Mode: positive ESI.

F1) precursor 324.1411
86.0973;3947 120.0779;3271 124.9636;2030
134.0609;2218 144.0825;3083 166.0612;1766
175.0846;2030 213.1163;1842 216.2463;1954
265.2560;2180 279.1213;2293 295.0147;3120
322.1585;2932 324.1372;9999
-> [M+H]+ of C15H21N3O3S; best candidate, uncertain: CC1(C)SC(CNC(=O)C(N)c2ccccc2)NC1C(=O)O. This scan alone may not settle the call. (p = 0.53). Retention time: 1.9 min.
Chance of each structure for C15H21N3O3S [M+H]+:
  0.53 CC1(C)SC(CNC(=O)C(N)c2ccccc2)NC1C(=O)O
  0.47 not listed
Peak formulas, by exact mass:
  86.0973 C5H12N+
  134.0609 C8H8NO+
  144.0825 C7H14NS+
  166.0612 C7H8N3O2+
  175.0846 C10H11N2O+
  324.1372 C15H22N3O3S+ (precursor)

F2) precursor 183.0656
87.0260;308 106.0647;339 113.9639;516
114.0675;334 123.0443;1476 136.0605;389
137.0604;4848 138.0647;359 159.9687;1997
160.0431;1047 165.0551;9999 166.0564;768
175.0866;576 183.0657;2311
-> Likely 3,5-Dihydroxyphenylpropionoic acid, O=C(O)CCc1cc(O)cc(O)c1 (C9H10O4, [M+H]+). (p = 0.71). Retention time: 2.0 min.
Chance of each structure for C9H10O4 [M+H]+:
  0.71 3,5-Dihydroxyphenylpropionoic acid, O=C(O)CCc1cc(O)cc(O)c1
  0.29 not listed
Peak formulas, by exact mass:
  123.0443 C7H7O2+ (*Cc1cc(O)cc(O)c1)
  137.0604 C8H9O2+ (loss of CH2O2)
  165.0551 C9H9O3+ (loss of H2O)
  183.0657 C9H11O4+ (precursor)

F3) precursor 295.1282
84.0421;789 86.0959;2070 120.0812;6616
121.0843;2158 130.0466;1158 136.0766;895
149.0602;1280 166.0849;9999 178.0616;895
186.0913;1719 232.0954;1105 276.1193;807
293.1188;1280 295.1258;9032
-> [M+H]+ of C14H18N2O5; best candidate, uncertain: Glutamylphenylalanine, NC(CCC(=O)NC(Cc1ccccc1)C(=O)O)C(=O)O. Likely class: Carboxylic acids and derivatives. (p = 0.58). Retention time: 2.0 min.
Chance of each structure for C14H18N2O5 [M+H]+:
  0.58 Glutamylphenylalanine, NC(CCC(=O)NC(Cc1ccccc1)C(=O)O)C(=O)O
  0.42 not listed
Peak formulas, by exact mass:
  86.0959 C5H12N+
  120.0812 C8H10N+
  136.0766 C8H10NO+
  149.0602 C9H9O2+
  166.0849 C9H12NO2+
  186.0913 C12H12NO+
  232.0954 C13H14NO3+ (loss of CH5NO2)
  295.1258 C14H19N2O5+ (precursor)

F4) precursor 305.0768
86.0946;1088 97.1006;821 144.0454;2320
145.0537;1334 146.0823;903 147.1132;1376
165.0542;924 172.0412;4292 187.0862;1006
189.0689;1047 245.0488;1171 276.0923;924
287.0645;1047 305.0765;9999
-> Neutral losses: H2O to 287.0645. By mass alone: 97.1006 C7H13+, 86.0946 C5H12N+. Retention time: 2.0 min.

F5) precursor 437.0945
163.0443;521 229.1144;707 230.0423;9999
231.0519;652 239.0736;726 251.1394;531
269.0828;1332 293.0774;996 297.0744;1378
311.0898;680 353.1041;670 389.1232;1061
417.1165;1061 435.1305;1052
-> Best ion formula, uncertain: C20H18N2NaO8+. This scan alone may not settle the call. (p = 0.83). Retention time: 2.1 min.
Peak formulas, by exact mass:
  269.0828 C16H13O4+
  353.1041 C20H17O6+ (loss of HN2NaO2)

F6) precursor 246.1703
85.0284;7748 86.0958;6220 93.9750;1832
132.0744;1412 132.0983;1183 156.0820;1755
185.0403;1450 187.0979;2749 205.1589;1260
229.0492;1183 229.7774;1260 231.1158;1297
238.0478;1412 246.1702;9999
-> Best ion formula, uncertain: C12H24NO4+. Retention time: 2.2 min.

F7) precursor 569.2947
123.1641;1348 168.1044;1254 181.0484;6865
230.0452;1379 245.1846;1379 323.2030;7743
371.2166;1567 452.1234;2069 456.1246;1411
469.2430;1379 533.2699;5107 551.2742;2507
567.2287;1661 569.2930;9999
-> Neutral losses: 2 H2O to 533.2699, C12H20O10 to 245.1846. Retention time: 2.2 min.

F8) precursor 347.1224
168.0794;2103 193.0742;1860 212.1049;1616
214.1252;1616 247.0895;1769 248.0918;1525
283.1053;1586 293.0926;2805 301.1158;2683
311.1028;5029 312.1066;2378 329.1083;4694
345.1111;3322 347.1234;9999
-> The ion is C17H19N2O6+. This scan alone may not settle the call. Retention time: 2.2 min.

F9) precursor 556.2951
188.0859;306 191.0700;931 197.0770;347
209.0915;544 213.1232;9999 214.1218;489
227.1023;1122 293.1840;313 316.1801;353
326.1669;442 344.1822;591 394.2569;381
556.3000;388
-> Likely formula C25H41N5O9 ([M+H]+, ion C25H42N5O9+). This scan alone may not settle the call. (p = 0.83). Retention time: 2.2 min.
Peak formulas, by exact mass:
  191.0700 C11H11O3+
  209.0915 C10H13N2O3+
  213.1232 C10H17N2O3+
  214.1218 C14H16NO+
  227.1023 C10H15N2O4+
  326.1669 C10H24N5O7+
  556.3000 C25H42N5O9+ (precursor)

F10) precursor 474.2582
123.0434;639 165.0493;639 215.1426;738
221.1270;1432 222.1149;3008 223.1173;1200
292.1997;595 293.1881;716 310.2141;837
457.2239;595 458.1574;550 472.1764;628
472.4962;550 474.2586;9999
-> Unassigned. Retention time: 2.2 min.

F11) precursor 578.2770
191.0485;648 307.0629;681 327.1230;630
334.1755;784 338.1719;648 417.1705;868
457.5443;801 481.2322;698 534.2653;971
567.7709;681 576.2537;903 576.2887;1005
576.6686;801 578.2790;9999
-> Best ion formula, uncertain: C25H41N5NaO9+. Another ion of the same compound would help confirm this. (p = 0.73). Retention time: 2.3 min.
Peak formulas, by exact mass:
  327.1230 C17H20NaO5+
  578.2790 C25H41N5NaO9+ (precursor)

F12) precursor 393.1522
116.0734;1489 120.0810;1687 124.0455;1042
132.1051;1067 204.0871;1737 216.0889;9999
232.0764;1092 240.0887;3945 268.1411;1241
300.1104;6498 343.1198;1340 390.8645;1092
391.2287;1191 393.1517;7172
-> Likely formula C16H20N6O6 ([M+H]+, ion C16H21N6O6+). This scan alone may not settle the call. (p = 0.76). Retention time: 2.3 min.
Chance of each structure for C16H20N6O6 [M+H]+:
  0.39 COC(=O)NC(C(=O)OC)C(O)Cc1c(C)nc2n(C)c3nc[nH]c3c(=O)n12
  0.61 not listed
Peak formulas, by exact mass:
  120.0810 C8H10N+
  268.1411 C11H18N5O3+
  300.1104 C14H14N5O3+ (loss of C2H7NO3)
  393.1517 C16H21N6O6+ (precursor)

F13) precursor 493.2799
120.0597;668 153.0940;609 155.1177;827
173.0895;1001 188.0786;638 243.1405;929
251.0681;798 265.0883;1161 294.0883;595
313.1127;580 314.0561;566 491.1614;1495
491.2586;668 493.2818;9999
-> Likely formula C28H36N4O4 ([M+H]+, ion C28H37N4O4+). This scan alone may not settle the call. (p = 0.86). Retention time: 2.3 min.
Chance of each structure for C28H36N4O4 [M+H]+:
  0.22 O=C1C2c3cc(ccc3OC2c2ccc(O)cc2)C2CC(O)=NCCCN1CCCCNCCCN2
  0.12 O=C1CC2NCCCNCCCCN(CCCN1)C(=O)C=Cc1ccc(O)c(c1)Oc1ccc2cc1
  0.12 O=C1CC2NCCCNCCCCN(CCCN1)C(=O)C1c3c(cccc32)OC1c1ccc(O)cc1
  0.54 not listed
Peak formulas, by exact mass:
  155.1177 C8H15N2O+
  243.1405 C16H19O2+
  251.0681 C16H11O3+
  294.0883 C16H12N3O3+
  493.2818 C28H37N4O4+ (precursor)

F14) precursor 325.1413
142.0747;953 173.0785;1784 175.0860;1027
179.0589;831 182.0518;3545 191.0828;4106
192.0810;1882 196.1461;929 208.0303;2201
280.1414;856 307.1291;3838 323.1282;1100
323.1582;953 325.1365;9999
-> Tentatively Quinoxalinedione + 2Methyl +, Cc1cc2[nH]c(=O)c(=O)n(CC(O)C(O)C(O)CO)c2cc1C or a related isomer (C15H20N2O6, [M+H]+). This scan alone may not settle the call. (p = 0.67). Retention time: 2.3 min.
Chance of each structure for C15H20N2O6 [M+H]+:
  0.27 Quinoxalinedione + 2Methyl +, Cc1cc2[nH]c(=O)c(=O)n(CC(O)C(O)C(O)CO)c2cc1C
  0.03 Cc1cc2[nH]c(=O)c(=O)n(C(O)C(O)C(O)CCO)c2cc1C (in silico)
  0.70 not listed
Peak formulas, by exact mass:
  175.0860 C10H11N2O+
  179.0589 C12H7N2+
  191.0828 C10H11N2O2+
  192.0810 C14H10N+
  307.1291 C15H19N2O5+ (loss of H2O)
  325.1365 C15H21N2O6+ (precursor)

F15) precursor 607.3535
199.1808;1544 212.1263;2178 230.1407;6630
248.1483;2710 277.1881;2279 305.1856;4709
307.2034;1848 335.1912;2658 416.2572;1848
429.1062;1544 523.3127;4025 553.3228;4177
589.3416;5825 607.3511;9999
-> Neutral losses: H2O to 589.3416, 3 H2O to 553.3228. Retention time: 2.4 min.

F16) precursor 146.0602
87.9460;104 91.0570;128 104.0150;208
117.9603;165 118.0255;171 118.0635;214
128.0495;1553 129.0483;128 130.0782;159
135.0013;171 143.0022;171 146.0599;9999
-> The ion is C9H8NO+. This scan alone may not settle the call. (p = 0.98). Retention time: 2.4 min.
Peak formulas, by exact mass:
  118.0635 C8H8N+ (loss of CO)
  128.0495 C9H6N+ (loss of H2O)
  146.0599 C9H8NO+ (precursor)

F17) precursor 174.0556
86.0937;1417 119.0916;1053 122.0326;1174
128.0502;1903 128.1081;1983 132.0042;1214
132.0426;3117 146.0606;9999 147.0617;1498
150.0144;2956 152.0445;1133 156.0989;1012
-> The ion is C10H8NO2+. This scan alone may not settle the call. (p = 0.96). Retention time: 2.4 min.
Chance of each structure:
  0.08 (2-oxo-2,3-dihydro-1H-indol-3-yl)acetic acid, O=C(O)CC1C(O)=Nc2ccccc21 as [M+H-H2O]+
  0.03 N-Phenylmaleimide, O=C1C=CC(=O)N1c1ccccc1 as [M+H]+
  0.89 not listed
Peak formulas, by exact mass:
  128.0502 C9H6N+ (loss of CH2O2)
  132.0426 C8H6NO+ (loss of C2H2O)
  146.0606 C9H8NO+ (loss of CO)

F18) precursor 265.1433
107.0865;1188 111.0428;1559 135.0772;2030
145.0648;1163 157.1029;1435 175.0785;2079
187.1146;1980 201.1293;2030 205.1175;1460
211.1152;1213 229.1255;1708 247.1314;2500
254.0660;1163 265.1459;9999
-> The ion is C15H21O4+. Retention time: 2.4 min.

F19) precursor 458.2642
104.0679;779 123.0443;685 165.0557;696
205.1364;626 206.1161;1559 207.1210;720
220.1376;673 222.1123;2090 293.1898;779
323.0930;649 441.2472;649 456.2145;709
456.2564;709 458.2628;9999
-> Likely formula C25H35N3O5 ([M+H]+, ion C25H36N3O5+). Likely class: Phenols. This scan alone may not settle the call. (p = 0.82). Retention time: 2.5 min.
Peak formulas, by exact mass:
  123.0443 C7H7O2+
  165.0557 C9H9O3+
  206.1161 C12H16NO2+
  222.1123 C12H16NO3+
  293.1898 C21H25O+
  458.2628 C25H36N3O5+ (precursor)

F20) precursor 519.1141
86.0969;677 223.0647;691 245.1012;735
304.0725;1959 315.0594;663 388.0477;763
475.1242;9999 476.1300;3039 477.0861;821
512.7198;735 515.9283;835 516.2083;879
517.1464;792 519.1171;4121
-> Best ion formula, uncertain: C20H24N4NaO9S+. Another ion of the same compound would help confirm this. (p = 0.68). Retention time: 2.5 min.
Peak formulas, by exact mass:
  86.0969 C5H12N+
  475.1242 C19H24N4NaO7S+ (loss of CO2)
  519.1171 C20H24N4NaO9S+ (precursor)

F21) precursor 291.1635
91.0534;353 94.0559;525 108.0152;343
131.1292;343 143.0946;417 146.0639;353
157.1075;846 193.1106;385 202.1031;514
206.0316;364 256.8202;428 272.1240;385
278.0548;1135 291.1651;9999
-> By mass alone: 131.1292 C5H15N4+. Retention time: 2.5 min.

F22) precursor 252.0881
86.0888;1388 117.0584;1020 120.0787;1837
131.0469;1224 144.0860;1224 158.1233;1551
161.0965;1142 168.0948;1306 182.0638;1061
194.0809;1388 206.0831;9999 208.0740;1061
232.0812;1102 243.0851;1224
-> The ion is C12H14NO5+. This scan alone may not settle the call. (p = 0.93). Retention time: 2.5 min.
Peak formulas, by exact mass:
  161.0965 C11H13O+ (loss of CHNO4)
  194.0809 C10H12NO3+ (loss of C2H2O2)
  206.0831 C11H12NO3+ (loss of CH2O2)

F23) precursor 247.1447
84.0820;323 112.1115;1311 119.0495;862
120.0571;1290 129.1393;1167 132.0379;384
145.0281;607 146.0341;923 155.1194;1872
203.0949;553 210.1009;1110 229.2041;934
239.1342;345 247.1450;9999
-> Best ion formula, uncertain: C14H19N2O2+. Possibly formed in the source. (p = 0.58). Retention time: 2.6 min.
Peak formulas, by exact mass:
  84.0820 C5H10N+
  112.1115 C7H14N+
  119.0495 C8H7O+
  145.0281 C9H5O2+
  155.1194 C8H15N2O+ (loss of C6H4O)
  247.1450 C14H19N2O2+ (precursor)

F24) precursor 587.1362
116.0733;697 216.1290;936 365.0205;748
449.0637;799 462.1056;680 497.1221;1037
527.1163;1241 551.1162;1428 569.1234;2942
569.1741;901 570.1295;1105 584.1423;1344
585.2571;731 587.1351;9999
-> Best ion formula, uncertain: C26H28NaO14+. This scan alone may not settle the call. Retention time: 2.6 min.

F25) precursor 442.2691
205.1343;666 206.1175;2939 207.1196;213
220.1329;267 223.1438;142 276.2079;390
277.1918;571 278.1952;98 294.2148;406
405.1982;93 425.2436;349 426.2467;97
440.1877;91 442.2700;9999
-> Likely formula C25H35N3O4 ([M+H]+, ion C25H36N3O4+). Likely class: Phenols. (p = 0.88). Retention time: 2.6 min.
Chance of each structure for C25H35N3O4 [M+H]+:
  0.11 NCCCCN(CCCNC(=O)CCc1ccc(O)cc1)C(=O)CCc1ccc(O)cc1 (in silico)
  0.05 O=C(CCc1ccc(O)cc1)NCCCCNCCCNC(=O)CCc1ccc(O)cc1 (in silico)
  0.84 not listed
Peak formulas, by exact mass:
  205.1343 C12H17N2O+
  206.1175 C12H16NO2+
  220.1329 C13H18NO2+
  223.1438 C12H19N2O2+
  276.2079 C16H26N3O+
  277.1918 C16H25N2O2+
  294.2148 C16H28N3O2+
  425.2436 C25H33N2O4+ (loss of NH3)
  442.2700 C25H36N3O4+ (precursor)

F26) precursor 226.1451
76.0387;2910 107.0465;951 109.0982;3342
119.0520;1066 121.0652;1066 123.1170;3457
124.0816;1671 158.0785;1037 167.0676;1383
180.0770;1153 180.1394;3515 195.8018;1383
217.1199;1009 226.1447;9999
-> Best ion formula, uncertain: C12H20NO3+. Retention time: 2.7 min.

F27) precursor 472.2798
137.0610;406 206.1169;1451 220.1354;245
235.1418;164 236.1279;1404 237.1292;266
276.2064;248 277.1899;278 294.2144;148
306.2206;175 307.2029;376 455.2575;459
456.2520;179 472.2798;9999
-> Best ion formula, uncertain: C26H38N3O5+. (p = 0.64). Retention time: 2.7 min.
Chance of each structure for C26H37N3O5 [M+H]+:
  0.07 COc1cc(CCC(=O)NCCCN(CCCCN)C(=O)CCc2ccc(O)cc2)ccc1O (in silico)
  0.03 COc1cc(CCC(=O)NCCCCNCCCNC(=O)CCc2ccc(O)cc2)ccc1O (in silico)
  0.90 not listed
Peak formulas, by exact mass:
  137.0610 C8H9O2+
  206.1169 C12H16NO2+
  220.1354 C13H18NO2+
  236.1279 C13H18NO3+
  276.2064 C16H26N3O+
  277.1899 C16H25N2O2+
  455.2575 C26H35N2O5+ (loss of NH3)
  456.2520 C25H34N3O5+ (loss of CH4)
  472.2798 C26H38N3O5+ (precursor)

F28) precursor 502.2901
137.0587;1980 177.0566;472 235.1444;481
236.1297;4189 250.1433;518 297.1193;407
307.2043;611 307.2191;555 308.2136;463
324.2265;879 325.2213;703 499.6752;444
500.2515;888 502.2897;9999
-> Candidate ion formulas, none certain: C27H40N3O6+ 0.23. Retention time: 2.8 min.

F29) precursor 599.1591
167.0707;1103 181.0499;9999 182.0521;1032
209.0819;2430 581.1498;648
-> Best ion formula, uncertain: C26H31O16+. (p = 0.53). Retention time: 2.8 min.
Peak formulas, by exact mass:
  167.0707 C9H11O3+
  181.0499 C9H9O4+
  209.0819 C11H13O4+
  581.1498 C26H29O15+ (loss of H2O)

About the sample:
Sample origin: Mus musculus
MS platform: maXis
Study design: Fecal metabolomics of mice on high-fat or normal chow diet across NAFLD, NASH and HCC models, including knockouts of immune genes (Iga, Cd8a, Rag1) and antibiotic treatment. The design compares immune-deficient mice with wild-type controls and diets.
Treatment: normal chow diet
Material: feces
Method: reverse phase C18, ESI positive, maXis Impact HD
Strain: C57Bl/6
Health: NASH, HCC
Extract: ethanol-water (9:1)
Time: 6 months
Antibiotics: none
Study: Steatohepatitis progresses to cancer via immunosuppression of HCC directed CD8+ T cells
